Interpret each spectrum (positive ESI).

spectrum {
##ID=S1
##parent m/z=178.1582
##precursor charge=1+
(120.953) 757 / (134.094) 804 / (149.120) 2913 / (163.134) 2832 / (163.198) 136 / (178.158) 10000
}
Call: Likely formula C12H19N ([M+H]+, ion C12H20N+). It comes off at 17.8 min.

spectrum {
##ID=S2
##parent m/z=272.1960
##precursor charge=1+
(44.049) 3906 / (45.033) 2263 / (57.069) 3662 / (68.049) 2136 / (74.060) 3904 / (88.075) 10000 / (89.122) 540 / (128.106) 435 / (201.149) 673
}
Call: Tentative formulas, best first: C13H26N3O3+, score 0.72. If right, neutral C13H25N3O3, [M+H]+. If C13H26N3O3+: fragment formulas: 128.106 C7H14NO+, 88.075 C4H10NO+, 74.060 C3H8NO+, 68.049 C4H6N+, 57.069 C4H9+, 45.033 C2H5O+, 44.049 C2H6N+. It comes off at 17.6 min.

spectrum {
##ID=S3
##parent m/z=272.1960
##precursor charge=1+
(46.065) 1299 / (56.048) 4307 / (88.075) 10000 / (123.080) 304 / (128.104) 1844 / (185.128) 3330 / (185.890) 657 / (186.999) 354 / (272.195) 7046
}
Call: By mass alone: 88.075 C4H10NO+, 46.065 C2H8N+. It comes off at 18.1 min.

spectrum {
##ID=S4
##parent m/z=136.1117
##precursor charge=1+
(53.038) 4856 = C4H5+ loss of C5H9N / (53.067) 267 / (65.039) 2371 = C5H5+ loss of C4H9N / (65.061) 266 / (77.038) 9062 = C6H5+ loss of C3H9N / (78.034) 4771 = C5H4N+ loss of C4H10 / (79.054) 4707 = C6H7+ loss of C3H7N / (93.057) 1089 = C6H7N+• / (93.080) 247 / (103.054) 1216 /
(106.064) 10000 / (106.084) 656 / (120.082) 5415 / (121.087) 2051
}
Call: Composition C9H14N+; not identified further. It comes off at 18.0 min.

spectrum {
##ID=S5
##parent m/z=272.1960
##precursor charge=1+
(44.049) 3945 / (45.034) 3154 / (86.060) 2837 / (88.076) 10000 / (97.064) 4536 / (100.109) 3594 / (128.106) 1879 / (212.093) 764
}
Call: Tentative formulas, best first: C13H26N3O3+, score 0.66. If right, neutral C13H25N3O3, [M+H]+. If C13H26N3O3+: peaks explained: 128.106 C7H14NO+, 97.064 C6H9O+, 88.076 C4H10NO+, 86.060 C4H8NO+, 45.034 C2H5O+, 44.049 C2H6N+. It comes off at 17.4 min.

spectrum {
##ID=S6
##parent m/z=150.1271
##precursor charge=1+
(107.073) 1626 = C7H9N+• / (120.929) 459 / (121.088) 10000 = C8H11N+• / (121.113) 413 / (122.097) 3254 = C8H12N+ loss of C2H4 / (122.131) 234 / (134.094) 3079 / (135.102) 1055 / (150.126) 6123 = C10H16N+ (precursor)
}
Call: Tentative composition C10H16N+. This scan alone may not settle the call. It comes off at 17.6 min.

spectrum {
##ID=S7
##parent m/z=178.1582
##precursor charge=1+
(79.053) 958 = C6H7+ loss of C6H13N / (91.054) 706 = C7H7+ loss of C5H13N / (102.045) 3938 / (121.087) 1509 / (132.082) 3945 / (132.126) 327 / (134.096) 10000 = C9H12N+ loss of C3H8 / (134.160) 288 / (148.112) 652 = C10H14N+ loss of C2H6
}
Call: Likely formula C12H19N ([M+H]+, ion C12H20N+). It comes off at 17.5 min.
Ranked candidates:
5-ethyl-N-methyl-2-propan-2-ylaniline, CCc1ccc(C(C)C)c(NC)c1 as [M+H]+ 0.12
triethyl(phenyl)azanium, CC[N+](CC)(CC)c1ccccc1 as [M]+ 0.04
4-methyl-2,6-dipropylpyridine, CCCc1cc(C)cc(CCC)n1 as [M+H]+ 0.04
something else 0.80

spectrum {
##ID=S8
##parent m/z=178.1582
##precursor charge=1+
(130.022) 624 / (134.096) 8535 = C9H12N+ loss of C3H8 / (134.140) 358 / (149.118) 1047 / (150.187) 483 / (163.133) 1097 / (178.159) 10000 = C12H20N+ (precursor)
}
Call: Likely formula C12H19N ([M+H]+, ion C12H20N+). This scan alone may not settle the call. It comes off at 18.2 min.

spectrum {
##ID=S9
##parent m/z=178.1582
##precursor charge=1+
(77.039) 2416 = C6H5+ / (91.054) 1214 = C7H7+ loss of C5H13N / (106.063) 648 / (134.096) 10000 = C9H12N+ loss of C3H8 / (136.843) 516 / (163.099) 231
}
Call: Likely formula C12H19N ([M+H]+, ion C12H20N+). It comes off at 18.2 min.

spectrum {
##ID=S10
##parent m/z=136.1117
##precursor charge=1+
(52.017) 1743 = C3H2N+ loss of C6H12 / (65.037) 3608 / (65.077) 341 / (77.039) 6074 = C6H5+ loss of C3H9N / (77.060) 624 / (79.054) 10000 = C6H7+ loss of C3H7N / (93.067) 562 / (94.063) 1432 / (106.064) 7100 = C7H8N+ loss of C2H6 / (106.105) 334 /
(120.079) 8159 / (120.109) 266 / (120.130) 614 / (121.090) 2258
}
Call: Composition C9H14N+; not identified further. This scan alone may not settle the call. It comes off at 17.4 min.

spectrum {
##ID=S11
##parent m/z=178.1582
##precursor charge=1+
(74.059) 1584 / (94.065) 839 = C6H8N+ loss of C6H12 / (123.068) 628 / (134.096) 1176 = C9H12N+ loss of C3H8 / (145.088) 280 / (163.134) 2115 = C11H17N+• / (178.158) 10000 = C12H20N+ (precursor)
}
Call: Likely formula C12H19N ([M+H]+, ion C12H20N+). It comes off at 17.5 min.
Ranked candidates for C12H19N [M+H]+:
2-methyl-7-propan-2-yl-4,5,6,7-tetrahydro-3H-indole, CC1=NC2=C(CCCC2C(C)C)C1 0.14
something else 0.86

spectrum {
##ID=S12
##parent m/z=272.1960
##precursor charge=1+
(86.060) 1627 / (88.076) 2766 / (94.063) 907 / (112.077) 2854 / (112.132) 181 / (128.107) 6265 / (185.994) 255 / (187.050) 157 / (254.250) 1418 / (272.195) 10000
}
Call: By mass alone: 88.076 C4H10NO+, 86.060 C4H8NO+. It comes off at 18.0 min.

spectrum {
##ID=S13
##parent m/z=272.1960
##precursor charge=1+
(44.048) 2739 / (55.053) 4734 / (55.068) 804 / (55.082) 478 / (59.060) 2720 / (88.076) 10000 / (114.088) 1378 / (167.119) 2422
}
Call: Tentative formulas, best first: C13H26N3O3+, score 0.28. By mass alone: 88.076 C4H10NO+, 59.060 C2H7N2+, 55.053 C4H7+. It comes off at 17.6 min.

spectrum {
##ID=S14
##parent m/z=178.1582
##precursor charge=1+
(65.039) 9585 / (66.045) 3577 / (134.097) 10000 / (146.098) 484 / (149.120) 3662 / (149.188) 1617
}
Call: Likely formula C12H19N ([M+H]+, ion C12H20N+). It comes off at 17.7 min.

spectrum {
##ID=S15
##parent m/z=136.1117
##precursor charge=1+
(41.038) 6646 = C3H5+ loss of C6H9N / (42.033) 4299 = C2H4N+ loss of C7H10 / (77.039) 3696 = C6H5+ loss of C3H9N / (77.100) 1851 / (78.046) 3428 = C6H6+• / (79.054) 7871 = C6H7+ loss of C3H7N / (80.049) 3481 = C5H6N+ loss of C4H8 / (93.055) 1313 / (93.070) 4294 = C7H9+ loss of C2H5N / (104.048) 8662 /
(104.096) 307 / (106.063) 10000 / (106.092) 507 / (106.119) 474 / (107.072) 3079 = C7H9N+• / (118.064) 1436 / (120.080) 4990 = C8H10N+ loss of CH4 / (120.104) 357 / (120.120) 2598 / (121.088) 5293 = C8H11N+• /
(130.152) 961 / (134.097) 986
}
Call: Composition C9H14N+; not identified further. It comes off at 18.0 min.

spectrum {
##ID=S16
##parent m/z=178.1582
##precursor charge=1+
(77.037) 3945 = C6H5+ / (77.074) 327 / (91.053) 1724 / (105.054) 1476 / (107.072) 920 / (134.095) 10000 = C9H12N+ loss of C3H8 / (134.893) 389
}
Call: Likely formula C12H19N ([M+H]+, ion C12H20N+). It comes off at 17.8 min.

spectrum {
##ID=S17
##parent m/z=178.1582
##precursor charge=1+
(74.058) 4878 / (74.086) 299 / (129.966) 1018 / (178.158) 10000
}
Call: Tentative composition C12H20N+. This scan alone may not settle the call. It comes off at 17.8 min.

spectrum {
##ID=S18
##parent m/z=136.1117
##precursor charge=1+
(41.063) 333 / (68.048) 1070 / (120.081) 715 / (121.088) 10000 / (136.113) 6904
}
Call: Tentative formulas, best first: C9H14N+, score 0.70. If right, neutral C9H13N, [M+H]+. Mass differences fit C5H8 to 68.048. By mass alone: 120.081 C8H10N+. It comes off at 17.4 min.

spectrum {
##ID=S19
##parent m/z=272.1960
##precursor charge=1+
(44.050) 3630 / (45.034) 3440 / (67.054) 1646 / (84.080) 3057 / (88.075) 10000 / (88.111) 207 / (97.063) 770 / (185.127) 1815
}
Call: Tentative formulas, best first: C13H26N3O3+, score 0.70. If right, neutral C13H25N3O3, [M+H]+. If C13H26N3O3+: fragments: 185.127 C9H17N2O2+, 88.075 C4H10NO+, 84.080 C5H10N+, 67.054 C5H7+, 45.034 C2H5O+, 44.050 C2H6N+. It comes off at 18.1 min.

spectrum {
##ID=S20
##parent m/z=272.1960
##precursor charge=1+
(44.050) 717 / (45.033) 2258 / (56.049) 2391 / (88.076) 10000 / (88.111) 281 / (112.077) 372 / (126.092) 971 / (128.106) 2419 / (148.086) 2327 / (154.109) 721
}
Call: Tentative formulas, best first: C13H26N3O3+, score 0.68. If right, neutral C13H25N3O3, [M+H]+. If C13H26N3O3+: fragment formulas: 148.086 C8H10N3+, 128.106 C7H14NO+, 88.076 C4H10NO+, 56.049 C3H6N+, 45.033 C2H5O+, 44.050 C2H6N+. It comes off at 17.4 min.

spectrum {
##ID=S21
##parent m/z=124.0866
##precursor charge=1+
(42.033) 10000 = C2H4N+ loss of C4H6N2 / (42.067) 205 / (77.039) 1041 / (79.054) 409 / (81.061) 1137
}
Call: Likely formula C6H9N3 ([M+H]+, ion C6H10N3+). This scan alone may not settle the call. It comes off at 17.8 min.
Ranked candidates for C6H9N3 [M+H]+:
3,3'-Iminobispropanenitrile, N#CCCNCCC#N 0.32
2,4,6-trimethyl-1,3,5-triazine, Cc1nc(C)nc(C)n1 0.21
something else 0.47

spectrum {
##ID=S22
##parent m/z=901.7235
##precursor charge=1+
(87.091) 251 / (93.070) 854 = C7H9+ / (109.102) 1238 = C8H13+ / (303.231) 729 = C20H31O2+ / (599.503) 1522 / (601.522) 806 / (621.486) 6538 / (622.441) 360 / (624.520) 193 / (833.636) 972 /
(883.829) 445 / (896.362) 249 / (901.725) 10000 = C57H98NaO6+ (precursor)
}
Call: Tentative composition C57H98NaO6+. It comes off at 17.7 min.

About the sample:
Sample origin: Aspergillus section Flavi
Instrument: Agilent Quadrupole Time-of-Flight LC/MS
Sample metadata: time: 7 days; material: agar culture plugs; extract: isopropanol:ethyl acetate (1:3) with 1% formic acid; medium: Czapek yeast agar (CYA)
Study: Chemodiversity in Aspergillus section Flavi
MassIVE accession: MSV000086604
